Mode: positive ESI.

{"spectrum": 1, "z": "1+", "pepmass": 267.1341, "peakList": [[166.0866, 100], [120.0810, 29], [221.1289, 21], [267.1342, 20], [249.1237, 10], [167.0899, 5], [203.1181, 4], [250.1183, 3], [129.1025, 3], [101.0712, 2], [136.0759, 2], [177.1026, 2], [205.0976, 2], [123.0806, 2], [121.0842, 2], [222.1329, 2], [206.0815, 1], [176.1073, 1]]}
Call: [M+H]+ of C13H18N2O4; probably H-Thr-Phe-OH, CC(O)C(N)C(=O)NC(Cc1ccccc1)C(=O)O or a near isomer. Confidence 0.84. RT = 1.0 min.
Peaks:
  120.0810: C8H10N+
  166.0866: C9H12NO2+
  203.1181: C12H15N2O+ (loss of CH2O2 + H2O)
  221.1289: C12H17N2O2+ (loss of CH2O2)
  249.1237: C13H17N2O3+ (loss of H2O)
  267.1342: C13H19N2O4+ precursor
Possible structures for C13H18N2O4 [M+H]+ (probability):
  H-Thr-Phe-OH, CC(O)C(N)C(=O)NC(Cc1ccccc1)C(=O)O: 0.84
  something else: 0.16

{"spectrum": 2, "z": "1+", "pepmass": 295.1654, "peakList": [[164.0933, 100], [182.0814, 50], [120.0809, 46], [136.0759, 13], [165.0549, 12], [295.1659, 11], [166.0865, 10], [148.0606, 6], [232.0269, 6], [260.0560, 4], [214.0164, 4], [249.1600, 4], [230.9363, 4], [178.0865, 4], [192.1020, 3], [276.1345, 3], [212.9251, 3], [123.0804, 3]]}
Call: Ion C15H23N2O4+, likely [M+H]+ of C15H22N2O4; structure open. Confidence 0.85. RT = 1.1 min.
Peaks:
  120.0809: C8H10N+
  136.0759: C8H10NO+
  148.0606: C5H10NO4+
  165.0549: C9H9O3+
  166.0865: C9H12NO2+
  182.0814: C9H12NO3+
  295.1659: C15H23N2O4+ precursor

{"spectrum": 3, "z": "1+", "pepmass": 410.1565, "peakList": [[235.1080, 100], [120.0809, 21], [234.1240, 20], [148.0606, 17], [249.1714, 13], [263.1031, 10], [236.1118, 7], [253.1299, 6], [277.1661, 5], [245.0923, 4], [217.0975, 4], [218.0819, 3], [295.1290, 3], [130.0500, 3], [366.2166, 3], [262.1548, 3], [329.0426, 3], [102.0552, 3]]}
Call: Ion formula probably C18H24N3O8+. Confidence 0.53. RT = 1.4 min.
Peaks:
  120.0809: C8H10N+
  148.0606: C5H10NO4+
  234.1240: C12H16N3O2+
  235.1080: C12H15N2O3+
  245.0923: C13H13N2O3+
  263.1031: C13H15N2O4+

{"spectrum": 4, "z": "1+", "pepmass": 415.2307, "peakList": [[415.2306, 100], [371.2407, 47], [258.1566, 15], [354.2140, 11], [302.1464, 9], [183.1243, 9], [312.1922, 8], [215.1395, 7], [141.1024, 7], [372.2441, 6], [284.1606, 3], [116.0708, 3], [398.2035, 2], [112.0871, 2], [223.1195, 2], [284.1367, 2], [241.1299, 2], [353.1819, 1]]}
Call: Losses from the precursor: CO2 to 371.2407. Ranked ion formulas (unconfirmed): C17H31N6O6+ (score 0.55, explains 92%). The first would be C17H30N6O6 as [M+H]+. If C17H31N6O6+: fragment formulas: 398.2035 C17H28N5O6+, 371.2407 C16H31N6O4+, 354.2140 C16H28N5O4+, 312.1922 C15H26N3O4+, 302.1464 C11H20N5O5+, 284.1606 C13H22N3O4+, 258.1566 C10H20N5O3+, 241.1299 C10H17N4O3+, 223.1195 C10H15N4O2+, 215.1395 C10H19N2O3+, 183.1243 C8H15N4O+, 141.1024 C7H13N2O+, 116.0708 C5H10NO2+, 112.0871 C5H10N3+. RT = 1.4 min

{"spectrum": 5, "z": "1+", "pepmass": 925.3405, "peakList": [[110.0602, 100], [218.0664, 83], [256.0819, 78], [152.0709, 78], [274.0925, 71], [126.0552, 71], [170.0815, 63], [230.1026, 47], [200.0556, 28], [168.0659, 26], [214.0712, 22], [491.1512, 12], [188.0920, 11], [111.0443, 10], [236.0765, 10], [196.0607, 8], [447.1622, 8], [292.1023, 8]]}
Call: Fragments with one fitting formula: 170.0815 C8H12NO3+, 168.0659 C8H10NO3+, 152.0709 C8H10NO2+, 126.0552 C6H8NO2+, 111.0443 C6H7O2+, 110.0602 C6H8NO+. RT = 1.5 min

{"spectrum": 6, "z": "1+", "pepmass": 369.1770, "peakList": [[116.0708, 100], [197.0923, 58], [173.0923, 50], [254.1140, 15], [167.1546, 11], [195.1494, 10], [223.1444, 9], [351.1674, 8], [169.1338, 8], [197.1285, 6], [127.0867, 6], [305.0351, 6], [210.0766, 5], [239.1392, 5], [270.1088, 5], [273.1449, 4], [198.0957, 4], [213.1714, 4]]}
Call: Ion formula probably C16H25N4O6+. Confidence 0.85. RT = 1.5 min.
Peaks:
  116.0708: C5H10NO2+
  127.0867: C6H11N2O+
  167.1546: C10H19N2+
  169.1338: C9H17N2O+
  173.0923: C7H13N2O3+
  195.1494: C11H19N2O+
  197.0923: C9H13N2O3+
  197.1285: C10H17N2O2+
  210.0766: C10H12NO4+
  223.1444: C12H19N2O2+
  239.1392: C12H19N2O3+
  254.1140: C11H16N3O4+
  270.1088: C11H16N3O5+ (loss of C5H9NO)
  273.1449: C12H21N2O5+ (loss of C4H4N2O)
  351.1674: C16H23N4O5+ (loss of H2O)

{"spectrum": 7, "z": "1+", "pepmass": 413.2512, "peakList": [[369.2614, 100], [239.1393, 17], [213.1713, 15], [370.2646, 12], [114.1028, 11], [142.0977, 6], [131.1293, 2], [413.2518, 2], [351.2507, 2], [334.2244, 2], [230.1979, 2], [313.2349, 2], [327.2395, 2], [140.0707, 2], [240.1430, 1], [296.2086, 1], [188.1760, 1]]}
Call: Ion formula probably C18H33N6O5+. This scan alone may not settle the call. Confidence 0.64. RT = 1.5 min.
Peaks:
  114.1028: C5H12N3+
  142.0977: C6H12N3O+
  213.1713: C10H21N4O+
  239.1393: C12H19N2O3+
  369.2614: C17H33N6O3+ (loss of CO2)
  413.2518: C18H33N6O5+ precursor

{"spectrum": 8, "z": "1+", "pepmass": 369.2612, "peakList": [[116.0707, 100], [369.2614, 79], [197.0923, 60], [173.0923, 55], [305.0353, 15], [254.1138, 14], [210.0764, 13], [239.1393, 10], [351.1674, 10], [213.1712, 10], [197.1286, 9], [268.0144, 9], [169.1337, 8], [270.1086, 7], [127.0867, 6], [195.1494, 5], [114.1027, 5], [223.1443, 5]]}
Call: Fragments with one fitting formula: 169.1337 C9H17N2O+, 127.0867 C6H11N2O+, 116.0707 C5H10NO2+. Ranked ion formulas (unconfirmed): C17H33N6O3+ (score 0.08, explains 67%). RT = 1.5 min

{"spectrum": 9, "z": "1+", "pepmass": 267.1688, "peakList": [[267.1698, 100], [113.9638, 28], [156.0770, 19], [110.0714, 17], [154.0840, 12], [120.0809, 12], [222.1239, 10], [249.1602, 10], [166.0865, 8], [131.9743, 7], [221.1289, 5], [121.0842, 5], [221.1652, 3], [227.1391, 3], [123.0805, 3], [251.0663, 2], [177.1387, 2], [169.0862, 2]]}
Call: Fragments with one fitting formula: 123.0805 C8H11O+, 120.0809 C8H10N+. RT = 1.6 min

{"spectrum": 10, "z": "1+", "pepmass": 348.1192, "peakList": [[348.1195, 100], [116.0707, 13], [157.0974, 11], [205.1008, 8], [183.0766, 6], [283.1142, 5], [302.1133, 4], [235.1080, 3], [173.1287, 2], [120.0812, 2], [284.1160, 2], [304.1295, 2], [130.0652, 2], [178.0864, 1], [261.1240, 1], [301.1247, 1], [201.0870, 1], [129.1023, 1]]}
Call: Ion formula probably C16H18N3O6+. Confidence 0.60. RT = 1.6 min.
Peaks:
  116.0707: C5H10NO2+
  120.0812: C8H10N+
  129.1023: C6H13N2O+
  130.0652: C9H8N+
  157.0974: C7H13N2O2+
  178.0864: C10H12NO2+
  183.0766: C8H11N2O3+
  201.0870: C8H13N2O4+
  235.1080: C12H15N2O3+
  261.1240: C14H17N2O3+ (loss of C2HNO3)
  302.1133: C15H16N3O4+ (loss of CH2O2)
  304.1295: C15H18N3O4+ (loss of CO2)
  348.1195: C16H18N3O6+ precursor

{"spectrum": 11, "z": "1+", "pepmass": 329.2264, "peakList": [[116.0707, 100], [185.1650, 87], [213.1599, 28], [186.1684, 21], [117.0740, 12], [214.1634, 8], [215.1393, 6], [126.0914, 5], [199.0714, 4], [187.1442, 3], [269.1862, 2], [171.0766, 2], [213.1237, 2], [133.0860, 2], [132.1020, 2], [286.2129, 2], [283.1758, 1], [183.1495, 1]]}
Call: Tentatively Ile-Val-Pro, CCC(C)C(N)C(=O)NC(C(=O)N1CCCC1C(=O)O)C(C)C or a related isomer (C16H29N3O4, [M+H]+). The selected precursor is its M+1 isotope peak. Confidence 0.51. RT = 1.6 min

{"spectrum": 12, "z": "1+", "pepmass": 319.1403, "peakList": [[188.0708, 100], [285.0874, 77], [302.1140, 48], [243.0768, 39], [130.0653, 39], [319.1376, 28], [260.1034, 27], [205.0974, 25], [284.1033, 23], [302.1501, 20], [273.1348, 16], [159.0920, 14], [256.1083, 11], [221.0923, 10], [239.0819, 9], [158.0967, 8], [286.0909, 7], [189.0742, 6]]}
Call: Tentatively Asn-Trp, NC(=O)CC(N)C(=O)NC(Cc1c[nH]c2ccccc12)C(=O)O or a related isomer (C15H18N4O4, [M+H]+). Confidence 0.53. RT = 1.7 min.
Peaks:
  130.0653: C9H8N+
  158.0967: C11H12N+
  159.0920: C10H11N2+
  188.0708: C11H10NO2+
  205.0974: C11H13N2O2+
  221.0923: C11H13N2O3+ (loss of C4H6N2O)
  239.0819: C14H11N2O2+ (loss of CH8N2O2)
  243.0768: C13H11N2O3+ (loss of C2H8N2O)
  256.1083: C14H14N3O2+ (loss of CH5NO2)
  260.1034: C13H14N3O3+ (loss of C2H5NO)
  273.1348: C14H17N4O2+ (loss of CH2O2)
  284.1033: C15H14N3O3+ (loss of H2O + NH3)
  302.1140: C15H16N3O4+ (loss of NH3)
  319.1376: C15H19N4O4+ precursor
Possible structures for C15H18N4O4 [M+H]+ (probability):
  Asn-Trp, NC(=O)CC(N)C(=O)NC(Cc1c[nH]c2ccccc12)C(=O)O: 0.53
  something else: 0.47

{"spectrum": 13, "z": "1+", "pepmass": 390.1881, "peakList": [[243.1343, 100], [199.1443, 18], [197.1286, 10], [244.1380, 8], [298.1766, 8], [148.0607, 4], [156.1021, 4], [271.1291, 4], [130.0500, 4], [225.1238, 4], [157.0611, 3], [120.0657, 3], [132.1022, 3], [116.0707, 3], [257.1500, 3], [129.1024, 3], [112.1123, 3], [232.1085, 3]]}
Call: Ion formula probably C16H28N3O8+. This ion alone may not settle the call. Confidence 0.61. RT = 1.7 min.
Peaks:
  148.0607: C5H10NO4+
  156.1021: C8H14NO2+
  197.1286: C10H17N2O2+
  199.1443: C10H19N2O2+
  243.1343: C11H19N2O4+
  271.1291: C12H19N2O5+
  298.1766: C14H24N3O4+ (loss of C2H4O4)

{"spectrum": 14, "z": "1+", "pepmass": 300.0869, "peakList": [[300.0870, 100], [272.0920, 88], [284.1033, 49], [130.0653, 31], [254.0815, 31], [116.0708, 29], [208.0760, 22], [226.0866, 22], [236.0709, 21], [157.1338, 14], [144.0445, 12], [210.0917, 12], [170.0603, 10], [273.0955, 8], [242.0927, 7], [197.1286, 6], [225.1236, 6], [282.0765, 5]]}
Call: Ion C16H14NO5+, likely [M+H]+ of C16H13NO5; structure open. Confidence 0.85. RT = 1.7 min.
Peaks:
  130.0653: C9H8N+
  144.0445: C9H6NO+
  170.0603: C11H8NO+
  208.0760: C14H10NO+ (loss of C2H4O4)
  210.0917: C14H12NO+ (loss of C2H2O4)
  226.0866: C14H12NO2+ (loss of C2H2O3)
  236.0709: C15H10NO2+ (loss of CH2O2 + H2O)
  254.0815: C15H12NO3+ (loss of CH2O2)
  272.0920: C15H14NO4+ (loss of CO)
  282.0765: C16H12NO4+ (loss of H2O)
  300.0870: C16H14NO5+ precursor

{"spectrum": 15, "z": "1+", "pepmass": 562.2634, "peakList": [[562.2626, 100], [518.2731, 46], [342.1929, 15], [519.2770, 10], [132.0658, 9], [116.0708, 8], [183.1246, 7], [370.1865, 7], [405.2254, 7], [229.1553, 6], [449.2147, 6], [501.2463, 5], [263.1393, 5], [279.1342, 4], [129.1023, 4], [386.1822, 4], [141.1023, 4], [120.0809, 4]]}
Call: Losses from the precursor: CO2 to 518.2731. Fragments with one fitting formula: 141.1023 C7H13N2O+, 132.0658 C5H10NO3+, 129.1023 C6H13N2O+, 120.0809 C8H10N+, 116.0708 C5H10NO2+. RT = 1.8 min

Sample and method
Species: Chitinophaga sp. OK723
Instrument: Q Exactive
Run details: material: culture supernatant; extract: methanol-water (1:1); strain: Chitinophaga sp. OK723; method: C18 reverse phase, positive mode, Q Exactive; medium: R2A
Title: Populus trees 153 microbial isolates
